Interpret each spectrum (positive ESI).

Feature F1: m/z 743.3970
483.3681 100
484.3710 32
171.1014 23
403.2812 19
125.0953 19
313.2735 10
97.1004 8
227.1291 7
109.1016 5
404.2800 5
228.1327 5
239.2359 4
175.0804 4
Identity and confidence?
A weak lead: PI 25:1;O2, C34H63O15P, [M+H]+. RT 360 s.
Assigned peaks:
97.1004 C7H13+
109.1016 C8H13+
125.0953 C8H13O+
171.1014 C9H15O3+
227.1291 C12H19O4+
239.2359 C16H31O+
313.2735 C19H37O3+
483.3681 C28H51O6+

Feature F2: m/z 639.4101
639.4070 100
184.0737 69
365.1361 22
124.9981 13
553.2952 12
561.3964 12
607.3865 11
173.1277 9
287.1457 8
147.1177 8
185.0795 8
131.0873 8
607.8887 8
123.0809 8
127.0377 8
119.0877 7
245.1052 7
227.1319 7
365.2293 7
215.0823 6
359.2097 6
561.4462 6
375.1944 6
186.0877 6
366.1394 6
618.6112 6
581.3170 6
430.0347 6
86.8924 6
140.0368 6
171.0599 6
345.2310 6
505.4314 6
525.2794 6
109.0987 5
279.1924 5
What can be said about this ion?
Neutral losses: CH4O to 607.3865. Low-mass fragments fit 147.1177 C11H15+, 123.0809 C8H11O+. Formula: undetermined. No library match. RT 364 s.

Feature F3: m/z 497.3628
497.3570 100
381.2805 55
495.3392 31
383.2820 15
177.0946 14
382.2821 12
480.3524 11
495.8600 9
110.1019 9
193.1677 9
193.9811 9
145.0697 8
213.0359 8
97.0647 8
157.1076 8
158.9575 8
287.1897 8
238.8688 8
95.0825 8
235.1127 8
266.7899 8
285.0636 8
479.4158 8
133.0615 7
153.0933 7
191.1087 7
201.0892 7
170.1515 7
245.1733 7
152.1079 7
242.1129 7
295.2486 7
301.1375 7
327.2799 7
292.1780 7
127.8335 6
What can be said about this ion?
Low-mass fragments fit 157.1076 C6H13N4O+, 152.1079 C9H14NO+. Formula: undetermined. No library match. RT 423 s.

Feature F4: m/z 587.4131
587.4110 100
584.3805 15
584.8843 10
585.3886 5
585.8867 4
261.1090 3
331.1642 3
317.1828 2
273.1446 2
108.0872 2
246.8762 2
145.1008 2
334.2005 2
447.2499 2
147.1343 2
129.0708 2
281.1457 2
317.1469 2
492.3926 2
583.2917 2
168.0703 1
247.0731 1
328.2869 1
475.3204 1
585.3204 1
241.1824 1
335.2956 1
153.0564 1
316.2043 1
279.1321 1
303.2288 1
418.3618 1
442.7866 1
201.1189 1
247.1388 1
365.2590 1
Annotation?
Low-mass fragments fit 145.1008 C11H13+, 129.0708 C10H9+. Formula: undetermined. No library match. RT 426 s.

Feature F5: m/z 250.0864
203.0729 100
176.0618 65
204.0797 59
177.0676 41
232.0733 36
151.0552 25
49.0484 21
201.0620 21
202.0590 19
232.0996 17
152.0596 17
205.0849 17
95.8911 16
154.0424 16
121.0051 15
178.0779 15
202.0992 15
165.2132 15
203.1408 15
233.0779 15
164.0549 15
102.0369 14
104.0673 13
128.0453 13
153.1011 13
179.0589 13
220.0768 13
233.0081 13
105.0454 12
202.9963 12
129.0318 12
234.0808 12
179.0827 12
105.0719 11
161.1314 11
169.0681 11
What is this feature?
C16H12NO2+; most likely C16H11NO2 as [M+H]+. No structure assigned. Some main peaks are unassigned, so the spectrum may be mixed. RT 412 s.

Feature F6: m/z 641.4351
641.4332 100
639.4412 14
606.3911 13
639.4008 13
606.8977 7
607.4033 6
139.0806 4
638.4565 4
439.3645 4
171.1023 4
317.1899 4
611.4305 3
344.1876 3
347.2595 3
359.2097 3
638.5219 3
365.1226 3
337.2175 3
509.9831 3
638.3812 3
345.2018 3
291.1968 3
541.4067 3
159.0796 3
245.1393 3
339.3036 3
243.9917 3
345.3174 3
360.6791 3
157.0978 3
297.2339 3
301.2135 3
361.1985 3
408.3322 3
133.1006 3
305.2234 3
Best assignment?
Low-mass fragments fit 171.1023 C9H15O3+, 133.1006 C10H13+. Formula: undetermined. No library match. RT 426 s.

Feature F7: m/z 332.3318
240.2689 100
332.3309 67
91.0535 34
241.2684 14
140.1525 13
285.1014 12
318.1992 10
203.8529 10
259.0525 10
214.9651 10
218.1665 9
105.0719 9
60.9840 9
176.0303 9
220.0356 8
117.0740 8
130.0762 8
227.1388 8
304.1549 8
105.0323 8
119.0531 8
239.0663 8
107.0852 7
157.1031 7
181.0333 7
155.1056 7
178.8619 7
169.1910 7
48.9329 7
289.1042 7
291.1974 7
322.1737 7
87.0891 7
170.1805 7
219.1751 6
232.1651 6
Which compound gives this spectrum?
Tentatively Benzyl-dimethyl-tetradecylammonium, CCCCCCCCCCCCCC[N+](C)(C)Cc1ccccc1 or a related isomer (C23H42N, [M]+). Class: Benzene and substituted derivatives. RT 350 s.
Structure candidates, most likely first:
Benzyl-dimethyl-tetradecylammonium, CCCCCCCCCCCCCC[N+](C)(C)Cc1ccccc1 as [M]+: 0.61
N-benzylhexadecan-1-amine, CCCCCCCCCCCCCCCCNCc1ccccc1 as [M+H]+: 0.05
Piptamine(antibiotic), CCCCCCCCCCCCCCCN(C)Cc1ccccc1 as [M+H]+: 0.04
something else: 0.30
Assigned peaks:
91.0535 C7H7+
107.0852 C8H11+
240.2689 C16H34N+
332.3309 C23H42N+ (precursor)

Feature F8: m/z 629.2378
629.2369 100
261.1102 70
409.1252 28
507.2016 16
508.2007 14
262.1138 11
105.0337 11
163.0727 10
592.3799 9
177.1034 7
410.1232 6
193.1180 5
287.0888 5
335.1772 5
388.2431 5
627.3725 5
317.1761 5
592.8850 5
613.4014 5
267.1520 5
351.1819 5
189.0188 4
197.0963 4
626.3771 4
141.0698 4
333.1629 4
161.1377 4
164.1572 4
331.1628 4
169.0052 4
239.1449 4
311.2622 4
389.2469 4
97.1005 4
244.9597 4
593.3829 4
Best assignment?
Low-mass fragments fit 141.0698 C11H9+, 97.1005 C7H13+. Formula: undetermined. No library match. RT 392 s.

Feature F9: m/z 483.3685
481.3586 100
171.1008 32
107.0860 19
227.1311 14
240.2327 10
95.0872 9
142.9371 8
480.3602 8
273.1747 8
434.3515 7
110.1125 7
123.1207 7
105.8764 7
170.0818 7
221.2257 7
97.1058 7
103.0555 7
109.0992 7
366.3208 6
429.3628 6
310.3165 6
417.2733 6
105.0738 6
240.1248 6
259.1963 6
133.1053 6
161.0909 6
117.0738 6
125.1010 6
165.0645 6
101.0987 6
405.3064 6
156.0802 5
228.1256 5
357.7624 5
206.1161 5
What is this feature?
Low-mass fragments fit 170.0818 C8H12NO3+, 156.0802 C11H10N+, 107.0860 C8H11+. Formula: undetermined. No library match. RT 437 s.

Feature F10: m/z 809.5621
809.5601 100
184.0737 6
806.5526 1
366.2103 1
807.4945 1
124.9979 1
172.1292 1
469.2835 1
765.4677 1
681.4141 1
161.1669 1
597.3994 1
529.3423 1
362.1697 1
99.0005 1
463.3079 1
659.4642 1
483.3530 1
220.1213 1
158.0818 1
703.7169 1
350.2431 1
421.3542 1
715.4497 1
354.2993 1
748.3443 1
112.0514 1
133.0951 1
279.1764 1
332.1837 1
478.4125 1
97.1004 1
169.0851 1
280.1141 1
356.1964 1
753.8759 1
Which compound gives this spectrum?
Low-mass fragments fit 158.0818 C7H12NO3+, 97.1004 C7H13+. Formula: undetermined. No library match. RT 403 s.

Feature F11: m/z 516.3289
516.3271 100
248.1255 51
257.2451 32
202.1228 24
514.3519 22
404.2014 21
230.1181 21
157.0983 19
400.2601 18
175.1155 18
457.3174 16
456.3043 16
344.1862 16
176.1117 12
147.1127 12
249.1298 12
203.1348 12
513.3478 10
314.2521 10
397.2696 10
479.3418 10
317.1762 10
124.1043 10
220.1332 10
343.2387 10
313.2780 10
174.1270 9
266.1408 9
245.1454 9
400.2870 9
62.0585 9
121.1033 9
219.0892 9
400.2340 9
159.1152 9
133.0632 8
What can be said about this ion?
Best ion formula, uncertain: C28H47NNaO6+. A better scan would help confirm this. RT 430 s.

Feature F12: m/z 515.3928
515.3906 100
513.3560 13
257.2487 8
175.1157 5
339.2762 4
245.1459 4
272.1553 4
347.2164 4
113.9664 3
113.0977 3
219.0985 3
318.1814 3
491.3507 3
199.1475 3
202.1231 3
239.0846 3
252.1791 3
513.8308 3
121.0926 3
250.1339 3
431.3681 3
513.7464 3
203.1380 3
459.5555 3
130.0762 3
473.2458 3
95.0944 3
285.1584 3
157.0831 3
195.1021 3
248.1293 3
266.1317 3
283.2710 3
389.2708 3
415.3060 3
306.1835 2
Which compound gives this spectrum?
Formula: undetermined. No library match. RT 432 s.

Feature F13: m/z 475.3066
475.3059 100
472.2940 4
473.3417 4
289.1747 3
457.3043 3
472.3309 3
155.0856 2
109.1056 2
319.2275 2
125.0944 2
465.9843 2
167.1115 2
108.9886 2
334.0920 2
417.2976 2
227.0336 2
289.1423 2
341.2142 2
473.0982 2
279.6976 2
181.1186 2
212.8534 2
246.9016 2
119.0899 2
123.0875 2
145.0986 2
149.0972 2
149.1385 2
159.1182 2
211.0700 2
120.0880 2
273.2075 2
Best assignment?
Best ion formula, uncertain: C28H43O6+. A better scan would help confirm this. RT 365 s.

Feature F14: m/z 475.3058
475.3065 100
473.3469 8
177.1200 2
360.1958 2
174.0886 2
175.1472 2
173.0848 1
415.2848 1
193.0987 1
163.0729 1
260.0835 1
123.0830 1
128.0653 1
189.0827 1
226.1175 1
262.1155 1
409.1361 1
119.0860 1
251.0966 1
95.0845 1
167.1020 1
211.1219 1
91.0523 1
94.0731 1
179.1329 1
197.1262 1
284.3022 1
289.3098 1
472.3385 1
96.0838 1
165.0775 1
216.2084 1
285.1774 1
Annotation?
Best ion formula, uncertain: C28H43O6+. A better scan would help confirm this. RT 371 s.

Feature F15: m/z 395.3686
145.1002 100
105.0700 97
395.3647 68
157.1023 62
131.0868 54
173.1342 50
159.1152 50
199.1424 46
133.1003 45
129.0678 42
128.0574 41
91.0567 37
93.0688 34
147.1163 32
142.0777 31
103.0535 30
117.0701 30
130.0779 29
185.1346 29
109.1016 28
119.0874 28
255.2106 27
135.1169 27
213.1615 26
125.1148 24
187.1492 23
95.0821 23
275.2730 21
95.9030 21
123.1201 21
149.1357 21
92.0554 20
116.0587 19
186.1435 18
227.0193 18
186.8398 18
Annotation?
Low-mass fragments fit 147.1163 C11H15+, 135.1169 C10H15+, 117.0701 C9H9+, 109.1016 C8H13+, 105.0700 C8H9+, 103.0535 C8H7+. Formula: undetermined. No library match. RT 396 s.

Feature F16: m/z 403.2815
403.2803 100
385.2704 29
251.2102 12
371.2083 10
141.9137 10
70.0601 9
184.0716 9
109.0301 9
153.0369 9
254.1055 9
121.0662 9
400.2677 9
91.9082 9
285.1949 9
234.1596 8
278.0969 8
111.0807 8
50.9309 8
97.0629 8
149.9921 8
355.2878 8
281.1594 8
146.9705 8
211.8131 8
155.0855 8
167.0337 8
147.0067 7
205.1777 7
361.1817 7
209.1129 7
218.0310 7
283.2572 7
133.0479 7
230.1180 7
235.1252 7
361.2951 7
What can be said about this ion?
Neutral losses: H2O to 385.2704. Low-mass fragments fit 155.0855 C12H11+, 111.0807 C7H11O+. Formula: undetermined. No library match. RT 360 s.

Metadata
Species named by the depositors: Homo sapiens
MS platform: maXis
Preparation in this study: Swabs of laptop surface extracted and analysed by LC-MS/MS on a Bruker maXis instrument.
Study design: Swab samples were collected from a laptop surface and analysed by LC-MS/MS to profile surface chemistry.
Material: laptop surface swab
Setting: laptop surface
Title: laptop v3
Accession: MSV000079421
